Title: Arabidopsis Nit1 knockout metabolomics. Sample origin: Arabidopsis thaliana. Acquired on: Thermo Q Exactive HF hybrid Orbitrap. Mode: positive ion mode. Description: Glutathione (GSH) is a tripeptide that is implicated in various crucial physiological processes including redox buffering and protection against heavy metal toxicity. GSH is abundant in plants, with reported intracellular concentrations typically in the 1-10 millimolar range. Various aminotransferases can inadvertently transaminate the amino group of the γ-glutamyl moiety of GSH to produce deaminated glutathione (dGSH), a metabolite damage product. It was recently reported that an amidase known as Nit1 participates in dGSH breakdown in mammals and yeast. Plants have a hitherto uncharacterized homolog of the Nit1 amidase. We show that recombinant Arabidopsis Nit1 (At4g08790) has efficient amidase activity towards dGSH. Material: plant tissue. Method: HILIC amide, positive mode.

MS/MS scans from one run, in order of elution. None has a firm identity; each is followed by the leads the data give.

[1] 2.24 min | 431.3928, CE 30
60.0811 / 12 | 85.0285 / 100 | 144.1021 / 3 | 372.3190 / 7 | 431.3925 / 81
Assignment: The ion is C25H52NO4+. What was isolated is the M+1 isotope of that ion.

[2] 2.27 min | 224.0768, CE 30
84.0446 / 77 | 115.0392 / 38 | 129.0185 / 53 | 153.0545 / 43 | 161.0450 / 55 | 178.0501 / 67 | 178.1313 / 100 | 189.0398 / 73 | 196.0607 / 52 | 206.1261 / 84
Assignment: The ion is C7H14NO7+.

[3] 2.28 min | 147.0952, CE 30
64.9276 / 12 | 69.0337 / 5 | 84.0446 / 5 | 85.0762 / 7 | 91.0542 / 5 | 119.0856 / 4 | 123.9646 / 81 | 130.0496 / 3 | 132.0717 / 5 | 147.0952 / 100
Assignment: Fragments with one fitting formula: 85.0762 C4H9N2+. The spectrum may be mixed.

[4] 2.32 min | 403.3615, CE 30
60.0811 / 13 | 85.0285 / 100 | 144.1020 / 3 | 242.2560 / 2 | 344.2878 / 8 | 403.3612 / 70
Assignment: The ion is C23H48NO4+. What was isolated is the M+1 isotope of that ion.

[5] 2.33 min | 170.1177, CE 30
83.0857 / 42 "C6H11+" | 97.1013 / 65 "C7H13+" | 101.0599 / 37 "C5H9O2+" | 102.0632 / 100 | 107.0857 / 54 "C8H11+" | 124.0760 / 30 "C7H10NO+" | 125.0963 / 66 "C8H13O+" | 142.1228 / 31 "C8H16NO+" | 152.0707 / 86 | 170.1179 / 58 "C9H16NO2+ precursor"
Assignment: The ion is C9H16NO2+.

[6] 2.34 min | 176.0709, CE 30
117.0574 / 7 | 132.0809 / 100 "C9H10N+" | 158.0602 / 9 "C10H8NO+" | 176.0708 / 35 "C10H10NO2+ precursor"
Assignment: [M+H]+ of C10H9NO2; a weak lead is 1-Methylindole-3-carboxylic acid, Cn1cc(C(=O)O)c2ccccc21 or something close to it. Class: Indoles and derivatives.
Chance of each structure for C10H9NO2 [M+H]+: 1-Methylindole-3-carboxylic acid, Cn1cc(C(=O)O)c2ccccc21 (0.26); something else (0.74)

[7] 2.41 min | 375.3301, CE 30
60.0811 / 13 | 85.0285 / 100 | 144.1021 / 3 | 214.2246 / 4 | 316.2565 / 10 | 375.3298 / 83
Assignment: Fragments with one fitting formula: 85.0285 C4H5O2+, 60.0811 C3H10N+. Possible markers: 85.0285 (the acylcarnitine marker).

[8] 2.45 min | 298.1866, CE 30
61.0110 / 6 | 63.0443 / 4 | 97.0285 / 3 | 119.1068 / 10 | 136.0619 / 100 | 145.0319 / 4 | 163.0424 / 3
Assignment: The ion is C12H28NO7+. A better scan would help confirm this.

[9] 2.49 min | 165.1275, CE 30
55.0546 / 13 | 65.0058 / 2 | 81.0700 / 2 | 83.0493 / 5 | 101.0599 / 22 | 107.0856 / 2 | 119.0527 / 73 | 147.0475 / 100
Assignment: Best ion formula, uncertain: C11H17O+. Some main peaks are unassigned, so the spectrum may be mixed. The spectrum may be mixed.

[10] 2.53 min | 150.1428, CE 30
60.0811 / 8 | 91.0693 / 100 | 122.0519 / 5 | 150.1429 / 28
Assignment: Mass differences fit C3H9N to 91.0693.

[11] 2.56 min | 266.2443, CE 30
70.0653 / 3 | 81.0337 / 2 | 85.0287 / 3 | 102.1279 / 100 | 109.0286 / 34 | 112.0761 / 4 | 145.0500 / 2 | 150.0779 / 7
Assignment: Fragments with one fitting formula: 102.1279 C6H16N+.

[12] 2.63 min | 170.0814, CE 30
83.0856 / 24 "C6H11+" | 97.1013 / 39 | 107.0856 / 35 | 110.0602 / 44 "C6H8NO+" | 124.0759 / 53 "C7H10NO+" | 125.0963 / 40 | 135.0806 / 19 | 142.1228 / 19 | 152.0707 / 34 "C8H10NO2+" | 170.0815 / 100 "C8H12NO3+ precursor"
Assignment: C8H12NO3+; most likely C8H11NO3 as [M+H]+. No structure assigned. The spectrum may be mixed.

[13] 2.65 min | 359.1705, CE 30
85.0285 / 21 "C4H5O2+" | 97.0286 / 5 "C5H5O2+" | 107.0856 / 10 "C8H11+" | 127.0390 / 6 "C6H7O3+" | 133.1013 / 7 "C10H13+" | 135.1169 / 17 "C10H15+" | 145.0498 / 4 "C6H9O4+" | 161.0962 / 8 "C11H13O+" | 179.1069 / 40 "C11H15O2+" | 197.1175 / 100 "C11H17O3+"
Assignment: [M+H]+ of C17H26O8; a weak lead is CC1(C)CC(OC2OC(CO)C(O)C(O)C2O)CC2(C)OC(=O)C=C12 or something close to it. Class: Organooxygen compounds.
Chance of each structure for C17H26O8 [M+H]+: CC1(C)CC(OC2OC(CO)C(O)C(O)C2O)CC2(C)OC(=O)C=C12 (0.62); something else (0.38)

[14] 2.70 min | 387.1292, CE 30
85.0285 / 28 "C4H5O2+" | 95.0856 / 31 "C7H11+" | 135.1170 / 36 "C10H15+" | 147.1171 / 18 "C11H15+" | 149.0963 / 33 "C10H13O+" | 161.1326 / 52 "C12H17+" | 175.0392 / 27 "C10H7O3+" | 189.1277 / 64 "C13H17O+" | 207.0655 / 100 "C11H11O4+" | 207.1382 / 57 "C13H19O2+"
Assignment: [M+H]+ of C17H22O10; a weak lead is Sinapoylhexoside, COc1cc(C=CC(=O)OC2OC(CO)C(O)C(O)C2O)cc(OC)c1O or something close to it. The spectrum may be mixed.

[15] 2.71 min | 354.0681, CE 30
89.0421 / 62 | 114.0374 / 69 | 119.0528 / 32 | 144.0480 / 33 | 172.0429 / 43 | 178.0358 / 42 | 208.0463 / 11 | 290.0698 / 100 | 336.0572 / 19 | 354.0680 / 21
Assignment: Ranked ion formulas (unconfirmed): C12H20NO7S2+ (97% of fragment height). Mass differences fit H2O to 336.0572, C6H8O6 to 178.0358.

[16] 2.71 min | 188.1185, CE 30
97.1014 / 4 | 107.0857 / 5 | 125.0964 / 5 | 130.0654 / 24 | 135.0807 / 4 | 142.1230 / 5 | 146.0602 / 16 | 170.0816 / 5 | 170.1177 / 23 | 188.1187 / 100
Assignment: Best ion formula, uncertain: C11H14N3+. The spectrum may be mixed.

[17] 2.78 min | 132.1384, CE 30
58.0656 / 1 "C3H8N+" | 60.0811 / 1 "C3H10N+" | 72.0809 / 8 "C4H10N+" | 86.0965 / 5 "C5H12N+" | 88.1122 / 10 "C5H14N+" | 102.0918 / 2 "C5H12NO+" | 104.1073 / 2 "C5H14NO+" | 132.1384 / 100 "C7H18NO+ precursor"
Assignment: Tentatively diethyl-(2-hydroxyethyl)-methylazanium, CC[N+](C)(CC)CCO (C7H18NO, [M]+). Class: Organonitrogen compounds.
Chance of each structure for C7H18NO [M]+: diethyl-(2-hydroxyethyl)-methylazanium, CC[N+](C)(CC)CCO (0.68); something else (0.32)

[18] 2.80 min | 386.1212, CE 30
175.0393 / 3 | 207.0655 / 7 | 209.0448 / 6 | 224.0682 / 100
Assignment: Ranked ion formulas (unconfirmed): C13H25NO10P+ (100% of fragment height); C18H21NNaO7+ (100% of fragment height). Mass differences fit C6H10O5 to 224.0682.

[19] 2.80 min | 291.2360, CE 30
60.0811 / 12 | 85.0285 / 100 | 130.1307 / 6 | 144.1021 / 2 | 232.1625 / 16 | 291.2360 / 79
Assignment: Mass differences fit C3H9N to 232.1625. Fragments with one fitting formula: 85.0285 C4H5O2+, 60.0811 C3H10N+. Possible markers: 85.0285 (the acylcarnitine marker).

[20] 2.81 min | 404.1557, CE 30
119.0494 / 2 | 147.0443 / 3 | 175.0393 / 19 "C10H7O3+" | 207.0655 / 100 "C11H11O4+" | 225.0760 / 41 "C11H13O5+"
Assignment: [M+NH4]+ of C17H22O10; a weak lead is Sinapic acid O-glucoside, COc1cc(C=CC(=O)O)cc(OC)c1OC1OC(CO)C(O)C(O)C1O or something close to it. Class: Organooxygen compounds.
Chance of each structure for C17H22O10 [M+NH4]+: Sinapic acid O-glucoside, COc1cc(C=CC(=O)O)cc(OC)c1OC1OC(CO)C(O)C(O)C1O (0.38); Sinapoylhexoside, COc1cc(C=CC(=O)OC2OC(CO)C(O)C(O)C2O)cc(OC)c1O (0.38); something else (0.24)

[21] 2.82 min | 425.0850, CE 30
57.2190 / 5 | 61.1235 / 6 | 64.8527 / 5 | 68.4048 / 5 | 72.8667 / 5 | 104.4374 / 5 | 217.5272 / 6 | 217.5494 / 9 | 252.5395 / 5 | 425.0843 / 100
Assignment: The ion is C17H22KO10+. Another ion of the same compound would help confirm this.

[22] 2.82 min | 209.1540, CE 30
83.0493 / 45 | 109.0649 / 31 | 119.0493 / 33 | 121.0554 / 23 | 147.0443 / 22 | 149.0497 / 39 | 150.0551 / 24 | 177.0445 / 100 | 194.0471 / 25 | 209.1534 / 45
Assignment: The ion is C13H21O2+. A better scan would help confirm this.

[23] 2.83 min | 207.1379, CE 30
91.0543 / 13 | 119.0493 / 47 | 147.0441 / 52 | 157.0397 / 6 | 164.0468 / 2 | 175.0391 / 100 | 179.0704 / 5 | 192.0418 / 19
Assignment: The ion is C13H19O2+. A better scan would help confirm this. Some main peaks are unassigned, so the spectrum may be mixed. The spectrum may be mixed.

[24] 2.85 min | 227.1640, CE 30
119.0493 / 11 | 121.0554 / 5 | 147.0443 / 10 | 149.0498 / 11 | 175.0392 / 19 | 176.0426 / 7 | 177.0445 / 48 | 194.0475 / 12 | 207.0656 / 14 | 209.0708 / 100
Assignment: The ion is C13H23O3+. A better scan would help confirm this. Some main peaks are unassigned, so the spectrum may be mixed. The spectrum may be mixed.

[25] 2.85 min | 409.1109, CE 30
185.0423 / 52 "C6H10NaO5+" | 203.0525 / 1 | 213.7507 / 3 | 247.0579 / 38 "C11H12NaO5+" | 409.1112 / 100 "C17H22NaO10+ precursor"
Assignment: [M+Na]+ of C17H22O10; a weak lead is Sinapoylhexoside, COc1cc(C=CC(=O)OC2OC(CO)C(O)C(O)C2O)cc(OC)c1O or something close to it.
Chance of each structure for C17H22O10 [M+Na]+: Sinapoylhexoside, COc1cc(C=CC(=O)OC2OC(CO)C(O)C(O)C2O)cc(OC)c1O (0.13); Sinapic acid O-glucoside, COc1cc(C=CC(=O)O)cc(OC)c1OC1OC(CO)C(O)C(O)C1O (0.07); something else (0.80)

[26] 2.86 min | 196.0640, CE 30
81.0702 / 3 "C6H9+" | 84.0446 / 3 "C4H6NO+" | 95.0855 / 3 | 100.0759 / 8 "C5H10NO+ methylene-morpholinium" | 114.0913 / 3 "C6H12NO+ from *CCN1CCOCC1" | 168.1500 / 2 | 196.0642 / 100 "C6H14NO4S+ precursor"
Assignment: [M+H]+ of C6H13NO4S, probably MES, O=S(=O)(O)CCN1CCOCC1. The spectrum may be mixed.
Chance of each structure for C6H13NO4S [M+H]+: MES, O=S(=O)(O)CCN1CCOCC1 (0.73); something else (0.27)

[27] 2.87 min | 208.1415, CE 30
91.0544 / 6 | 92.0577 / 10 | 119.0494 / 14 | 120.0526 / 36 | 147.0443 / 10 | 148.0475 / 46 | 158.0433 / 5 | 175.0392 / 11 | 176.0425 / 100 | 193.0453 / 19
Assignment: Best ion formula, uncertain: C13H19O2+. What was isolated is the M+1 isotope of that ion. The spectrum may be mixed.

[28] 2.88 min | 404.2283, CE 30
85.0285 / 2 | 147.0442 / 3 | 175.0392 / 17 "C10H7O3+" | 207.0654 / 100 "C11H11O4+" | 207.1378 / 3 | 225.0759 / 27
Assignment: C19H34NO8+; most likely C19H30O8 as [M+NH4]+. No structure assigned. A better scan would help confirm this. The spectrum may be mixed.

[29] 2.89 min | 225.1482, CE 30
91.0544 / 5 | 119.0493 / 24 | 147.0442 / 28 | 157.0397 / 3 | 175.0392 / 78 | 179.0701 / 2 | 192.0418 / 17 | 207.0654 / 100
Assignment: Best ion formula, uncertain: C13H21O3+. Another ion of the same compound would help confirm this. Some main peaks are unassigned, so the spectrum may be mixed. The spectrum may be mixed.

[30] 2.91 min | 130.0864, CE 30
70.0653 / 100 "C4H8N+" | 84.0445 / 100 "C4H6NO+" | 85.0649 / 4 | 130.0865 / 29 "C6H12NO2+ precursor"
Assignment: C6H12NO2+; most likely C6H11NO2 as [M+H]+. No structure assigned. The spectrum may be mixed.
